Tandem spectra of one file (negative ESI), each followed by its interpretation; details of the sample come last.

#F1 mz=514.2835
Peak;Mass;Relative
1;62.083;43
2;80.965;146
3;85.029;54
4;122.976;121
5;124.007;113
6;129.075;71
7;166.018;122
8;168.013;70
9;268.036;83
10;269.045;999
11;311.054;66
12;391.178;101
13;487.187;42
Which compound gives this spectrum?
Tentative composition C26H44NO7S-. Elutes at 3.9 min. CE 30.

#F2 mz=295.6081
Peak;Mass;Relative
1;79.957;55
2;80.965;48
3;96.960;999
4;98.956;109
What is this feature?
Reads as inorganic or metal-containing ion. The spectrum may be mixed. Elutes at 3.9 min. CE 30.

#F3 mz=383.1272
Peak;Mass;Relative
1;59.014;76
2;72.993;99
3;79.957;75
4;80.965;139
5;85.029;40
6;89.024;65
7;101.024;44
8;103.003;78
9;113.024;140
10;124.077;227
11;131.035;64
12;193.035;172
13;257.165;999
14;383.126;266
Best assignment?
Tentative formulas, best first: C17H23N2O6S-, score 0.57. The first would be C17H24N2O6S as [M-H]-. If C17H23N2O6S-: assigned ions: 257.165 C16H21N2O-, 131.035 C5H7O4-, 124.077 C7H10NO-, 113.024 C5H5O3-, 103.003 C3H3O4-, 101.024 C4H5O3-, 89.024 C3H5O3-, 85.029 C4H5O2-, 80.965 HO3S-, 72.993 C2HO3-, 59.014 C2H3O2-. Elutes at 3.9 min. CE 30.

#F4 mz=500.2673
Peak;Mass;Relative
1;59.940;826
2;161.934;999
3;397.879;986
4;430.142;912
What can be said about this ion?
Tentative composition C25H42NO7S-. This scan alone may not settle the call. Much of the strong signal is not assigned to this ion. Elutes at 3.9 min. CE 30.

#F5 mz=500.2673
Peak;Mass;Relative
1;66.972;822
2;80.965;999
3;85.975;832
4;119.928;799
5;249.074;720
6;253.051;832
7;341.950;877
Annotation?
Tentative composition C25H42NO7S-. This scan alone may not settle the call. Much of the strong signal is not assigned to this ion. Elutes at 3.9 min. CE 30.

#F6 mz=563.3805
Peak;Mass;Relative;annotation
1;131.083;7;C5H11N2O2-
2;173.104;54;C6H13N4O2-
3;305.118;7;C20H17O3-
4;521.359;104;C29H49N2O6- loss of CH2N2
5;522.362;6;
6;528.262;6;
7;546.351;11;
8;563.380;999;precursor
What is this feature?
Likely Arg-CA, CC(CCC(=O)NC(CCCNC(=N)N)C(=O)O)C1CCC2C3C(O)CC4CC(O)CCC4(C)C3CC(O)C12C or a close isomer (C30H52N4O6, [M-H]-). Class: Steroids and steroid derivatives. Elutes at 3.9 min. CE 30.

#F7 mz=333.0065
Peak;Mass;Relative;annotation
1;253.050;999;C15H9O4- loss of SO3
2;254.054;157;
3;255.058;477;
What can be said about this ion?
C15H9O7S-; most likely C15H10O7S as [M-H]-. No structure assigned. Elutes at 3.9 min. CE 30.
Structure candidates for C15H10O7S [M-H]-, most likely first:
- Daidzein 4'-sulfate, O=c1c(-c2ccc(OS(=O)(=O)O)cc2)coc2cc(O)ccc12 5%
- (8-hydroxy-4-oxo-2-phenylchromen-7-yl) hydrogen sulfate, O=c1cc(-c2ccccc2)oc2c(O)c(OS(=O)(=O)O)ccc12 5%
- O=c1cc(-c2ccc(OS(=O)(=O)O)c(O)c2)oc2ccccc12 (in silico) 3%
- other 87%

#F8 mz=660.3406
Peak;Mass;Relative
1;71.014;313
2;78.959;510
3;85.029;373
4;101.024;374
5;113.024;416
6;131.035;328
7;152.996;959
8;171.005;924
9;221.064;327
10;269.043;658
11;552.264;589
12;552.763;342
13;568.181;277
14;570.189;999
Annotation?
No annotation. Elutes at 3.9 min. CE 30.

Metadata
Organism: Mus musculus
Acquired on: Thermo Orbitrap Exploris 120
Sample metadata: material: ileal contents; extract: 80% methanol-water; dose: 24 mg/kg; strain: C57BL/6J; treatment: sodium fluoride (gavage); time: 8 weeks
Project: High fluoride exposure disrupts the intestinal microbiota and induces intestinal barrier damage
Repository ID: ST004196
